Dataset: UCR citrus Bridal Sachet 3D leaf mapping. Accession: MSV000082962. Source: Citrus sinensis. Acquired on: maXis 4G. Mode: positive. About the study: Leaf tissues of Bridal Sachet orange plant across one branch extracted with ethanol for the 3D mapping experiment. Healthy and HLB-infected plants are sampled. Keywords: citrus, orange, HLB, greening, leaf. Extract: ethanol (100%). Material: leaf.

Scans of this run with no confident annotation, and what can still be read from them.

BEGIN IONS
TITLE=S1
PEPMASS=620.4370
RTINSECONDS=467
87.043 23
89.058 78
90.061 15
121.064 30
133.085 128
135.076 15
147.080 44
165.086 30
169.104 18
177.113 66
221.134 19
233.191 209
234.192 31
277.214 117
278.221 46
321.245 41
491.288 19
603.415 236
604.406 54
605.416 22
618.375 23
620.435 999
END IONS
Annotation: Composition C32H62NO10+; not identified further. Class: Benzene and substituted derivatives.
Annotated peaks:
- 87.043 = C4H7O2+
- 89.058 = C4H9O2+
- 121.064 = C8H9O+
- 133.085 = C6H13O3+
- 147.080 = C10H11O+
- 177.113 = C8H17O4+
- 221.134 = C17H17+
- 233.191 = C16H25O+
- 277.214 = C18H29O2+
- 491.288 = C24H43O10+
- 604.406 = C31H58NO10+ loss of CH4
- 620.435 = C32H62NO10+ (precursor)

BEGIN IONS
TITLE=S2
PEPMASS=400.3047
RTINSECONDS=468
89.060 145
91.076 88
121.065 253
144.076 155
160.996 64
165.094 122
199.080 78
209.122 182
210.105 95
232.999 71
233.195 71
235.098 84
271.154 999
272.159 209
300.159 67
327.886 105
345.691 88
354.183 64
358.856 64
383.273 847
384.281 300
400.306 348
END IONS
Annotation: Composition C22H42NO5+; not identified further. This scan alone may not settle the call.

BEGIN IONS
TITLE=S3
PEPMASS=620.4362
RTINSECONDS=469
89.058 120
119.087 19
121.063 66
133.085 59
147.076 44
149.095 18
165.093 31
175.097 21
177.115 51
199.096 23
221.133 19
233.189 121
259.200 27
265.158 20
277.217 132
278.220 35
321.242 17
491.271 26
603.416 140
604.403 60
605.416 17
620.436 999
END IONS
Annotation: Composition C32H62NO10+; not identified further.
Annotated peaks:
- 89.058 = C4H9O2+
- 121.063 = C8H9O+
- 133.085 = C6H13O3+
- 149.095 = C10H13O+
- 175.097 = C8H15O4+
- 199.096 = C10H15O4+
- 221.133 = C17H17+
- 233.189 = C16H25O+
- 265.158 = C19H21O+
- 277.217 = C18H29O2+
- 321.242 = C20H33O3+
- 604.403 = C31H58NO10+ loss of CH4
- 620.436 = C32H62NO10+ (precursor)

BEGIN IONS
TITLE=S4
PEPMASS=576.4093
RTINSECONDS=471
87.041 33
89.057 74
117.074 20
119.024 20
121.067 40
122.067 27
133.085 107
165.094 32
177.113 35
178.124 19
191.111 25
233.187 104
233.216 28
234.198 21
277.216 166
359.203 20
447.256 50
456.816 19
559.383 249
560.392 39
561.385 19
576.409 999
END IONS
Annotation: Tentatively Anapoe-X-114, CC(C)(C)CC(C)(C)c1ccc(OCCOCCOCCOCCOCCOCCOCCOCCO)cc1 (C30H54O9, [M+NH4]+).
Annotated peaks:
- 133.085 = C6H13O3+
- 177.113 = C8H17O4+
- 178.124 = C11H16NO+
- 233.187 = C16H25O+
- 277.216 = C18H29O2+
- 359.203 = C18H31O7+
- 447.256 = C22H39O9+
- 559.383 = C30H55O9+ loss of NH3
- 576.409 = C30H58NO9+ (precursor)
Ranked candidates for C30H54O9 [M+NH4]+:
- Anapoe-X-114, CC(C)(C)CC(C)(C)c1ccc(OCCOCCOCCOCCOCCOCCOCCOCCO)cc1 (55%)
- CCCCCCCCc1ccc(OCCOCCOCCOCCOCCOCCOCCOCCO)cc1 (4%)
- not listed (41%)

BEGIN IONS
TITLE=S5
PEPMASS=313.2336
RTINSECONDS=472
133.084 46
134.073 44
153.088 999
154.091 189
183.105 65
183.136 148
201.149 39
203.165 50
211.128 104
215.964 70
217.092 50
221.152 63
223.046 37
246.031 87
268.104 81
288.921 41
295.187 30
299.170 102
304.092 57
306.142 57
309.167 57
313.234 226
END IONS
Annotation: Tentatively Luperox 101, CC(C)(C)OOC(C)(C)CCC(C)(C)OOC(C)(C)C (C16H34O4, [M+Na]+). This ion alone may not settle the call.
Annotated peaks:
- 153.088 = C7H14NaO2+
- 183.136 = C9H20NaO2+
- 203.165 = C11H23O3+
- 211.128 = C10H20NaO3+
- 313.234 = C16H34NaO4+ (precursor)

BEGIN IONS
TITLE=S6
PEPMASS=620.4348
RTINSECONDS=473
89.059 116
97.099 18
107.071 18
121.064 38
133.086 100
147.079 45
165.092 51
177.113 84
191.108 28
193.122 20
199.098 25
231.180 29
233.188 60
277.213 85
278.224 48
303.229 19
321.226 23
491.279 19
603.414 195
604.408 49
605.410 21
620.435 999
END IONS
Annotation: Best ion formula, uncertain: C32H62NO10+. Class: Phenol ethers.
Annotated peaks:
- 89.059 = C4H9O2+
- 107.071 = C4H11O3+
- 121.064 = C8H9O+
- 133.086 = C6H13O3+
- 147.079 = C10H11O+
- 177.113 = C8H17O4+
- 193.122 = C12H17O2+
- 233.188 = C16H25O+
- 277.213 = C18H29O2+
- 303.229 = C20H31O2+
- 321.226 = C16H33O6+
- 491.279 = C24H43O10+
- 603.414 = C32H59O10+ loss of NH3
- 604.408 = C31H58NO10+ loss of CH4
- 620.435 = C32H62NO10+ (precursor)

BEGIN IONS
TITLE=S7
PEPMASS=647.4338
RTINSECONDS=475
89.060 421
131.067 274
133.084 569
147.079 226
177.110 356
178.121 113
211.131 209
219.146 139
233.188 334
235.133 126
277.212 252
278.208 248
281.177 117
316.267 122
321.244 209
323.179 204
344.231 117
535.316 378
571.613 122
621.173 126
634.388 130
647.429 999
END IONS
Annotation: Best ion formula, uncertain: C34H63O11+. This scan alone may not settle the call.
Annotated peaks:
- 89.060 = C4H9O2+
- 133.084 = C6H13O3+
- 147.079 = C10H11O+
- 177.110 = C8H17O4+
- 211.131 = C12H19O3+
- 233.188 = C16H25O+
- 235.133 = C14H19O3+
- 323.179 = C25H23+
- 647.429 = C34H63O11+ (precursor)
Ranked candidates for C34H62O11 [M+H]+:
- Oxtoxynol-10, CC(C)(C)CC(C)(C)c1ccc(OCCOCCOCCOCCOCCOCCOCCOCCOCCOCCO)cc1 (13%)
- CC(C)(C)c1ccc(OCCOCCOCCOCCOCCOCCOCCOCCOCCOCCO)c(C(C)(C)C)c1 (8%)
- CCCCCCCCc1ccc(C(O)COCCOCCOCCOCCOCCOCCOCCOCCOCCO)cc1 (4%)
- CCCCCCCCOCCOCCOCCOCCOCCOCCOCCOCCOCCOCCOc1ccccc1 (3%)
- CCCCCCCCc1ccc(OCCOCCOCCOCCOCCOCCOCCOCCOCCOCCO)cc1 (3%)
- not listed (69%)

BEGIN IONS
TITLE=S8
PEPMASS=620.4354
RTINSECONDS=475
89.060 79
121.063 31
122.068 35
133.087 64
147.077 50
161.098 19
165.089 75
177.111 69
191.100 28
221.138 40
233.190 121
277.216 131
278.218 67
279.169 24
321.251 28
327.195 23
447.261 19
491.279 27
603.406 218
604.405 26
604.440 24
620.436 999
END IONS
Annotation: Best ion formula, uncertain: C32H62NO10+. Class: Phenol ethers.
Annotated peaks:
- 89.060 = C4H9O2+
- 121.063 = C8H9O+
- 165.089 = C10H13O2+
- 177.111 = C8H17O4+
- 221.138 = C10H21O5+
- 233.190 = C16H25O+
- 277.216 = C18H29O2+
- 327.195 = C21H27O3+
- 447.261 = C22H39O9+
- 491.279 = C24H43O10+
- 603.406 = C32H59O10+ loss of NH3
- 604.405 = C31H58NO10+ loss of CH4
- 620.436 = C32H62NO10+ (precursor)

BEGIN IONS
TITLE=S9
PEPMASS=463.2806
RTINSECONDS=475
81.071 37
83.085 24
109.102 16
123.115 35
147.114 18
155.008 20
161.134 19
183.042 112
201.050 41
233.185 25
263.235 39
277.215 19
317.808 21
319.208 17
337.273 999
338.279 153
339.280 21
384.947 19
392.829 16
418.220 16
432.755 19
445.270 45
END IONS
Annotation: Tentatively CCCCCC=CCC=CCCCCCCCC(=O)OCC(O)COP(=O)(O)OCC or a related isomer (C23H43O7P, [M+H]+).
Annotated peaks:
- 201.050 = C5H14O6P+
- 337.273 = C21H37O3+
- 445.270 = C23H42O6P+ loss of H2O
Ranked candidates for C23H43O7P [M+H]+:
- CCCCCC=CCC=CCCCCCCCC(=O)OCC(O)COP(=O)(O)OCC (41%)
- CCCCCC=CCC=CCCCCCCCC(=O)OC(CO)COP(=O)(O)OCC (in silico) (5%)
- not listed (54%)

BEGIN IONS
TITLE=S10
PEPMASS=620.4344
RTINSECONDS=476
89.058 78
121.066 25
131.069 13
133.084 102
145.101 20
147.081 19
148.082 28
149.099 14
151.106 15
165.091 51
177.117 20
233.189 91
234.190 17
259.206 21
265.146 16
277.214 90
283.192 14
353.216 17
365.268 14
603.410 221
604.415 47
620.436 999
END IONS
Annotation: Tentatively Igepal CA, CC(C)(C)CC(C)(C)c1ccc(OCCOCCOCCOCCOCCOCCOCCOCCOCCO)cc1 (C32H58O10, [M+NH4]+). Class: Benzene and substituted derivatives.
Annotated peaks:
- 89.058 = C4H9O2+
- 131.069 = C6H11O3+
- 133.084 = C6H13O3+
- 145.101 = C11H13+
- 147.081 = C10H11O+
- 165.091 = C10H13O2+
- 233.189 = C16H25O+
- 259.206 = C18H27O+
- 277.214 = C18H29O2+
- 353.216 = C16H33O8+
- 603.410 = C32H59O10+ loss of NH3
- 620.436 = C32H62NO10+ (precursor)
Ranked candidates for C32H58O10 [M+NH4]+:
- Igepal CA, CC(C)(C)CC(C)(C)c1ccc(OCCOCCOCCOCCOCCOCCOCCOCCOCCO)cc1 (56%)
- CCCCCCCCc1ccc(OCCOCCOCCOCCOCCOCCOCCOCCOCCO)cc1 (13%)
- not listed (31%)

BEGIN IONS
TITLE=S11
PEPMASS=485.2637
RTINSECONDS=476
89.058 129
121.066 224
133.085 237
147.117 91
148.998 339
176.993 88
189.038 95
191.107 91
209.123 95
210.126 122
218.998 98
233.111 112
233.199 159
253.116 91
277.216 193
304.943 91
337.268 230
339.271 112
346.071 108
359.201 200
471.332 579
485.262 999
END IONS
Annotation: Best ion formula, uncertain: C23H43NaO7P+. This ion alone may not settle the call.

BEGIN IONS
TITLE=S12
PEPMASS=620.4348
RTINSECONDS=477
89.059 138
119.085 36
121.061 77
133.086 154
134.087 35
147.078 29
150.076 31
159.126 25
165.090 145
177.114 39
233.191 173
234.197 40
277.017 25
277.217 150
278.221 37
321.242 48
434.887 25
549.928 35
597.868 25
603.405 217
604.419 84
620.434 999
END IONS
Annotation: Tentatively Igepal CA, CC(C)(C)CC(C)(C)c1ccc(OCCOCCOCCOCCOCCOCCOCCOCCOCCO)cc1 (C32H58O10, [M+NH4]+). Class: Benzene and substituted derivatives.
Annotated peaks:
- 89.059 = C4H9O2+
- 119.085 = C9H11+
- 133.086 = C6H13O3+
- 150.076 = C5H12NO4+
- 165.090 = C10H13O2+
- 277.217 = C18H29O2+
- 321.242 = C20H33O3+
- 603.405 = C32H59O10+ loss of NH3
- 620.434 = C32H62NO10+ (precursor)
Ranked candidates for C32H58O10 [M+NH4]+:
- Igepal CA, CC(C)(C)CC(C)(C)c1ccc(OCCOCCOCCOCCOCCOCCOCCOCCOCCO)cc1 (55%)
- CCCCCCCCc1ccc(OCCOCCOCCOCCOCCOCCOCCOCCOCCO)cc1 (13%)
- not listed (32%)

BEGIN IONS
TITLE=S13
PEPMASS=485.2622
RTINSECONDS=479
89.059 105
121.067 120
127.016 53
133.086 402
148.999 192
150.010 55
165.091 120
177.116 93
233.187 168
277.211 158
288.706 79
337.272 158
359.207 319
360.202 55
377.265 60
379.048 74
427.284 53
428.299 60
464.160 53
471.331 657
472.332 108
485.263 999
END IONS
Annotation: Composition C23H43NaO7P+; not identified further. This ion alone may not settle the call.

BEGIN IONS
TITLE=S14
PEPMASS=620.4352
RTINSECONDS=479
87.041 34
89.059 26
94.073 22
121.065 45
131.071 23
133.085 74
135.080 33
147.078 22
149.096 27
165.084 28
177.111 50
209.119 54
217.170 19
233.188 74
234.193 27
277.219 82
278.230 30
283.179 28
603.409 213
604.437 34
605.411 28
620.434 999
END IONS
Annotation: Best ion formula, uncertain: C32H62NO10+.
Annotated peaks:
- 89.059 = C4H9O2+
- 121.065 = C8H9O+
- 131.071 = C6H11O3+
- 133.085 = C6H13O3+
- 135.080 = C9H11O+
- 149.096 = C10H13O+
- 177.111 = C8H17O4+
- 233.188 = C16H25O+
- 278.230 = C14H32NO4+
- 603.409 = C32H59O10+ loss of NH3
- 620.434 = C32H62NO10+ (precursor)

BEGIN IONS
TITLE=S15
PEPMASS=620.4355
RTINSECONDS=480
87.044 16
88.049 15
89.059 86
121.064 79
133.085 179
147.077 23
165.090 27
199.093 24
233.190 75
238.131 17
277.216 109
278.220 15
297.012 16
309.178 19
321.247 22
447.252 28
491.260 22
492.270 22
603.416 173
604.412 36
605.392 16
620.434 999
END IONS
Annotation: Likely formula C32H58O10 ([M+NH4]+, ion C32H62NO10+). Class: Phenol ethers.
Annotated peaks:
- 87.044 = C4H7O2+
- 89.059 = C4H9O2+
- 121.064 = C8H9O+
- 133.085 = C6H13O3+
- 165.090 = C10H13O2+
- 233.190 = C16H25O+
- 277.216 = C18H29O2+
- 620.434 = C32H62NO10+ (precursor)
Ranked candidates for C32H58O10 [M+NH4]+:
- CCCCCCCCc1ccc(OCCOCCOCCOCCOCCOCCOCCOCCOCCO)cc1 (44%)
- CC(C)CCCCCc1ccc(OCCOCCOCCOCCOCCOCCOCCOCCOCCO)cc1 (10%)
- not listed (46%)

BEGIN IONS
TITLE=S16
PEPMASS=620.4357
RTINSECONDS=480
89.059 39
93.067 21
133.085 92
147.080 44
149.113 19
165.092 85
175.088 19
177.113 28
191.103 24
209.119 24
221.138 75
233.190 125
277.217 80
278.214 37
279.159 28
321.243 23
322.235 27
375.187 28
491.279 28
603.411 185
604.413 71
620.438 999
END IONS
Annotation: Tentatively Igepal CA, CC(C)(C)CC(C)(C)c1ccc(OCCOCCOCCOCCOCCOCCOCCOCCOCCO)cc1 (C32H58O10, [M+NH4]+). Class: Benzene and substituted derivatives.
Annotated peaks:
- 89.059 = C4H9O2+
- 133.085 = C6H13O3+
- 147.080 = C10H11O+
- 165.092 = C10H13O2+
- 221.138 = C10H21O5+
- 233.190 = C16H25O+
- 277.217 = C18H29O2+
- 279.159 = C16H23O4+
- 321.243 = C20H33O3+
- 322.235 = C19H32NO3+
- 491.279 = C24H43O10+
- 603.411 = C32H59O10+ loss of NH3
- 620.438 = C32H62NO10+ (precursor)
Ranked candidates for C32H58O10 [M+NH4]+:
- Igepal CA, CC(C)(C)CC(C)(C)c1ccc(OCCOCCOCCOCCOCCOCCOCCOCCOCCO)cc1 (55%)
- CCCCCCCCc1ccc(OCCOCCOCCOCCOCCOCCOCCOCCOCCO)cc1 (13%)
- not listed (32%)

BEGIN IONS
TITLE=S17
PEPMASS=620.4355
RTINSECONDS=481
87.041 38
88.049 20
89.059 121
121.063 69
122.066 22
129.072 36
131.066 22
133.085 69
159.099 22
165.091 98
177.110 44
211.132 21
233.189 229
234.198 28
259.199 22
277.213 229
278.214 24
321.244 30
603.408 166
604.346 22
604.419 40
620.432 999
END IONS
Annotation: Tentatively Igepal CA, CC(C)(C)CC(C)(C)c1ccc(OCCOCCOCCOCCOCCOCCOCCOCCOCCO)cc1 (C32H58O10, [M+NH4]+). Class: Benzene and substituted derivatives.
Annotated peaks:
- 89.059 = C4H9O2+
- 121.063 = C8H9O+
- 133.085 = C6H13O3+
- 165.091 = C10H13O2+
- 211.132 = C12H19O3+
- 233.189 = C16H25O+
- 277.213 = C18H29O2+
- 603.408 = C32H59O10+ loss of NH3
Ranked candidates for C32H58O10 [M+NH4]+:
- Igepal CA, CC(C)(C)CC(C)(C)c1ccc(OCCOCCOCCOCCOCCOCCOCCOCCOCCO)cc1 (55%)
- CCCCCCCCc1ccc(OCCOCCOCCOCCOCCOCCOCCOCCOCCO)cc1 (13%)
- not listed (32%)

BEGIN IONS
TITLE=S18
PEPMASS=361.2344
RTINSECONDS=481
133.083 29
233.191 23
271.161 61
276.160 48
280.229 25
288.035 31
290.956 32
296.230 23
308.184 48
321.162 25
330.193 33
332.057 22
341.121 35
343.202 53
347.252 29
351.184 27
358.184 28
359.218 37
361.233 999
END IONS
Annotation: Best ion formula, uncertain: C20H34NaO4+. This scan alone may not settle the call.

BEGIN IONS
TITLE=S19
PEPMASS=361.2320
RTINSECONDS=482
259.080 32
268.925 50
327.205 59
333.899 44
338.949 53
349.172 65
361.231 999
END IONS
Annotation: Best ion formula, uncertain: C20H34NaO4+. This scan alone may not settle the call.

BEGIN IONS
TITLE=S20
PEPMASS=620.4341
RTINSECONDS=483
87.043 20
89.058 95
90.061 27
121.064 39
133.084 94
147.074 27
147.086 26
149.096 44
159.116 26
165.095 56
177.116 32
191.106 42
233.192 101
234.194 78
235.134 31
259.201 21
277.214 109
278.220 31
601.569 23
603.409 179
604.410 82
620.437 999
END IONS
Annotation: Likely formula C32H58O10 ([M+NH4]+, ion C32H62NO10+).
Annotated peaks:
- 87.043 = C4H7O2+
- 89.058 = C4H9O2+
- 121.064 = C8H9O+
- 149.096 = C10H13O+
- 159.116 = C12H15+
- 191.106 = C12H15O2+
- 277.214 = C18H29O2+
- 603.409 = C32H59O10+ loss of NH3
- 620.437 = C32H62NO10+ (precursor)
Ranked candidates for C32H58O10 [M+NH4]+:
- CCCCCCCCc1ccc(OCCOCCOCCOCCOCCOCCOCCOCCOCCO)cc1 (44%)
- CC(C)CCCCCc1ccc(OCCOCCOCCOCCOCCOCCOCCOCCOCCO)cc1 (11%)
- CCCCCCCCc1ccccc1OCCOCCOCCOCCOCCOCCOCCOCCOCCO (3%)
- not listed (42%)

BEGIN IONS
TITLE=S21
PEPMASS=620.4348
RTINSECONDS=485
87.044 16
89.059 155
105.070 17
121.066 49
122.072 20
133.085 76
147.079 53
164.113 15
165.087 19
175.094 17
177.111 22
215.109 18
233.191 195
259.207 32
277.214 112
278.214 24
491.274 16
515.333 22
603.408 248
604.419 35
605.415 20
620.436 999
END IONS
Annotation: Tentatively Igepal CA, CC(C)(C)CC(C)(C)c1ccc(OCCOCCOCCOCCOCCOCCOCCOCCOCCO)cc1 (C32H58O10, [M+NH4]+). Class: Benzene and substituted derivatives.
Annotated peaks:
- 87.044 = C4H7O2+
- 89.059 = C4H9O2+
- 105.070 = C8H9+
- 121.066 = C8H9O+
- 133.085 = C6H13O3+
- 147.079 = C10H11O+
- 177.111 = C8H17O4+
- 233.191 = C16H25O+
- 277.214 = C18H29O2+
- 603.408 = C32H59O10+ loss of NH3
- 620.436 = C32H62NO10+ (precursor)
Ranked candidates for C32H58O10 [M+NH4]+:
- Igepal CA, CC(C)(C)CC(C)(C)c1ccc(OCCOCCOCCOCCOCCOCCOCCOCCOCCO)cc1 (55%)
- CCCCCCCCc1ccc(OCCOCCOCCOCCOCCOCCOCCOCCOCCO)cc1 (13%)
- not listed (32%)

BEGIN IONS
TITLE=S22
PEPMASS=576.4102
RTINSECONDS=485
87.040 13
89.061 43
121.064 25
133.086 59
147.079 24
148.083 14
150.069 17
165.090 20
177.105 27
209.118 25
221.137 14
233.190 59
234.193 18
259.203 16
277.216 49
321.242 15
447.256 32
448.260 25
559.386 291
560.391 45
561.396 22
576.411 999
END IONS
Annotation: Likely Anapoe-X-114, CC(C)(C)CC(C)(C)c1ccc(OCCOCCOCCOCCOCCOCCOCCOCCO)cc1 (C30H54O9, [M+NH4]+). Class: Benzene and substituted derivatives. This scan alone may not settle the call.
Annotated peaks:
- 121.064 = C8H9O+
- 133.086 = C6H13O3+ from *CCOCCOCCO
- 147.079 = C10H11O+
- 165.090 = C10H13O2+
- 209.118 = C12H17O3+
- 221.137 = C10H21O5+ from *CCOCCOCCOCCOCCO
- 233.190 = C16H25O+ from *CCOc1ccc(C(C)(C)CC(C)(C)C)cc1
- 259.203 = C18H27O+
- 277.216 = C18H29O2+ from *CCOCCOc1ccc(C(C)(C)CC(C)(C)C)cc1
- 447.256 = C22H39O9+ from *c1ccc(OCCOCCOCCOCCOCCOCCOCCOCCO)cc1
- 559.386 = C30H55O9+ loss of NH3
- 576.411 = C30H58NO9+ (precursor)
Ranked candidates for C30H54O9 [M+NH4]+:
- Anapoe-X-114, CC(C)(C)CC(C)(C)c1ccc(OCCOCCOCCOCCOCCOCCOCCOCCO)cc1 (70%)
- CCCCCCCCc1ccc(OCCOCCOCCOCCOCCOCCOCCOCCO)cc1 (3%)
- not listed (27%)
